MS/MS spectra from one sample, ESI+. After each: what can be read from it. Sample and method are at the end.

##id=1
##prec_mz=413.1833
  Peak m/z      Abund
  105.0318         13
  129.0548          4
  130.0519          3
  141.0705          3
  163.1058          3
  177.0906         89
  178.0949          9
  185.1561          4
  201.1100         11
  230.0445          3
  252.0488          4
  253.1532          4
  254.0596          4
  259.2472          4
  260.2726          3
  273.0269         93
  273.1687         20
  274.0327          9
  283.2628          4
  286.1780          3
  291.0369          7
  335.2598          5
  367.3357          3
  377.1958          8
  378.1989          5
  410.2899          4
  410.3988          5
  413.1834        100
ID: Ion formula probably C22H31NaO4P+. A better scan would help confirm this. Retention time: 7.5 min.

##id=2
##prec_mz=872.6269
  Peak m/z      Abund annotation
   93.0665          7
   99.0440          7  C5H7O2+
  133.0919          7
  135.1186          7
  137.0980          8
  152.1030          8
  177.0895          7 C11H13O2+
  190.1127          7
  201.1136         15
  213.1804          7
  255.1625         11
  265.2357          7
  293.0500          7 C10H13O10+
  309.2017          9 C18H29O4+
  309.2771         68 C20H37O2+
  310.2840         30
  311.2783         11
  336.1234          7
  475.1502          8
  665.3278          7
  717.5613          7
  855.5990         13 C44H87O15+ loss of NH3
  868.4743         12
  868.9470         12
  869.4463         15
  869.9569         10
  870.6423          8
  872.6278        100 C44H90NO15+ precursor
ID: Ion formula probably C44H90NO15+. A better scan would help confirm this. (p = 0.79). Retention time: 7.6 min.

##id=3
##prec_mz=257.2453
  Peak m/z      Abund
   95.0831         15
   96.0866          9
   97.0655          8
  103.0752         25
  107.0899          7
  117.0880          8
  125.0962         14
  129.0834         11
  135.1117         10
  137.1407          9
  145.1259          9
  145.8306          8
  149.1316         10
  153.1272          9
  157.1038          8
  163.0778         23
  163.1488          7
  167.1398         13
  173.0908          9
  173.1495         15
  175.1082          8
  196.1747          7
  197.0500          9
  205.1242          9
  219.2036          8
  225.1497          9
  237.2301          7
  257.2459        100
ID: Ion formula probably C16H33O2+. A better scan would help confirm this. Retention time: 7.6 min.

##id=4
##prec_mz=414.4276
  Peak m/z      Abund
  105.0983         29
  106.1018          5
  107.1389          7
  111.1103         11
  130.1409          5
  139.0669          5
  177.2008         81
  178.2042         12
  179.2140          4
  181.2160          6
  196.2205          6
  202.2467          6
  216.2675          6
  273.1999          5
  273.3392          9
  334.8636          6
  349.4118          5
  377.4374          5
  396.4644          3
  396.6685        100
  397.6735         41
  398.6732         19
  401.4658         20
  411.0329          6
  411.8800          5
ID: Ion formula probably C26H56NO2+. A better scan would help confirm this. Some main peaks are unassigned, so the spectrum may be mixed. Retention time: 7.7 min.

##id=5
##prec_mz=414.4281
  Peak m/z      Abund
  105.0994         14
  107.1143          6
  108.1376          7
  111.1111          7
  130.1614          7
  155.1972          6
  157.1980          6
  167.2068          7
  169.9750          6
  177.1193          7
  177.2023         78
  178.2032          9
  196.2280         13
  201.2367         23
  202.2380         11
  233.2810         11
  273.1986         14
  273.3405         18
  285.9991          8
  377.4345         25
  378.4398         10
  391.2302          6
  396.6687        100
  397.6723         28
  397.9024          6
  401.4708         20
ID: Ion formula probably C26H56NO2+. A better scan would help confirm this. Retention time: 7.7 min.

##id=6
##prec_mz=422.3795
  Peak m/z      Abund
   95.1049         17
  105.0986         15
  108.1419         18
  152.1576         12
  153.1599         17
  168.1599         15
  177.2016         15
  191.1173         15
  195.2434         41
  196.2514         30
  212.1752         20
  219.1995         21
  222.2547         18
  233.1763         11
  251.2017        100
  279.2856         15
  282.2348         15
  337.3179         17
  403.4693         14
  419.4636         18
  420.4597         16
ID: Ion formula probably C23H52NO5+. A better scan would help confirm this. Some main peaks are unassigned, so the spectrum may be mixed. Retention time: 7.7 min.

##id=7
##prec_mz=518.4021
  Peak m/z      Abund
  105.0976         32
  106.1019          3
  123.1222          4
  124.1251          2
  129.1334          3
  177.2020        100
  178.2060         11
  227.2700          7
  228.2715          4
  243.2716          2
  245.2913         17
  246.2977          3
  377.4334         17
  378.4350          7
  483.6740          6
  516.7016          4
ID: Ion formula probably C28H56NO7+. A better scan would help confirm this. Some main peaks are unassigned, so the spectrum may be mixed. Retention time: 7.8 min.

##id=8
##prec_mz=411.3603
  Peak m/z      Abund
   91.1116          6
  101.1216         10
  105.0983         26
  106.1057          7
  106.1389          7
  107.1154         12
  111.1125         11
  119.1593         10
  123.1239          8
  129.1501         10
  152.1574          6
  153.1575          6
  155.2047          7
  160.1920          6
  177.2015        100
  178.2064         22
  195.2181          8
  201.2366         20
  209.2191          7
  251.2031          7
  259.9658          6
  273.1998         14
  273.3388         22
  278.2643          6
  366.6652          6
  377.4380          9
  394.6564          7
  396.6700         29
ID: Ion formula probably C29H47O+. This ion alone may not settle the call. Some main peaks are unassigned, so the spectrum may be mixed. Retention time: 7.8 min.

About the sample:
Organism or sample type: Homo sapiens
Instrument: maXis
Preparation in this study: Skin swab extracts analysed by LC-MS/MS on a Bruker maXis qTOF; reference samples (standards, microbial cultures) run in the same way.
Material: skin swab
Title: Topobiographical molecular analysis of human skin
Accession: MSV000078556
